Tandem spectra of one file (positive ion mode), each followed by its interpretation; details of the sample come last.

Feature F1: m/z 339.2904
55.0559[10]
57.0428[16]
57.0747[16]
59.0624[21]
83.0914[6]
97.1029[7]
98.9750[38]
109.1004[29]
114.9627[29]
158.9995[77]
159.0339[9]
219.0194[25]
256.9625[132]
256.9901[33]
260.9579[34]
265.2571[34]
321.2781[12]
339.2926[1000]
Tentative composition C21H39O3+. A better scan would help confirm this. RT = 192 s

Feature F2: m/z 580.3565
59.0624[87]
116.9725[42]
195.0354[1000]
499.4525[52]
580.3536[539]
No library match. Formula candidates: C26H56NNaO9P+, score 0.10. RT = 191 s

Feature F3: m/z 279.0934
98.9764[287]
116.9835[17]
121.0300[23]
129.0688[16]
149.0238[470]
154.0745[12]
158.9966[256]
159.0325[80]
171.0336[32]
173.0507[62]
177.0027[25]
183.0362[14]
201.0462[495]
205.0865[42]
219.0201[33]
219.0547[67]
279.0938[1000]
[M+H]+ of C18H15OP: Triphenylphosphine oxide, O=P(c1ccccc1)(c1ccccc1)c1ccccc1, or an isomer much like it. RT = 195 s

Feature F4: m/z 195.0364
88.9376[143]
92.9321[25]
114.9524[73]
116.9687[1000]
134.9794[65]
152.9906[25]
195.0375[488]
Likely inorganic or metal-containing ion. RT = 197 s

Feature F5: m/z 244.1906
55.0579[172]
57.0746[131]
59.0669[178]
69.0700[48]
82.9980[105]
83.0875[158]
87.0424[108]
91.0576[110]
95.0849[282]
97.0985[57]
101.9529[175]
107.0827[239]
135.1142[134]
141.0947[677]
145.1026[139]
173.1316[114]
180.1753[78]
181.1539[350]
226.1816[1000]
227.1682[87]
Ion C13H26NO3+, likely [M+H]+ of C13H25NO3; structure open. RT = 189 s

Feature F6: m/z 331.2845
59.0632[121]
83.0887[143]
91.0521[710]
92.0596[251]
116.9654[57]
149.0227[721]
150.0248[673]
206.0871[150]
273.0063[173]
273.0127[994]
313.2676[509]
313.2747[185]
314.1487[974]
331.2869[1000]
Composition C19H39O4+; not identified further. A better scan would help confirm this. Some main peaks are unassigned, so the spectrum may be mixed. RT = 190 s

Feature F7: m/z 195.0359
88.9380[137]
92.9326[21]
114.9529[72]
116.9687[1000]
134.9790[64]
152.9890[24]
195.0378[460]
Likely inorganic or metal-containing ion. RT = 220 s

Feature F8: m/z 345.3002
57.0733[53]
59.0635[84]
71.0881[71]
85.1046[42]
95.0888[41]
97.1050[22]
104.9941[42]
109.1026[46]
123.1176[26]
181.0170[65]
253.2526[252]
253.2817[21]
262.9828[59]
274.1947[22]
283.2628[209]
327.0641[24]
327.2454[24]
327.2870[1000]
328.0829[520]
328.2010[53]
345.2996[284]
Tentative composition C20H41O4+. A better scan would help confirm this. RT = 192 s

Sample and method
Species: Homo sapiens
Material: fasted plasma
Clinical group: healthy control
Method: positive mode QTOF
Dataset: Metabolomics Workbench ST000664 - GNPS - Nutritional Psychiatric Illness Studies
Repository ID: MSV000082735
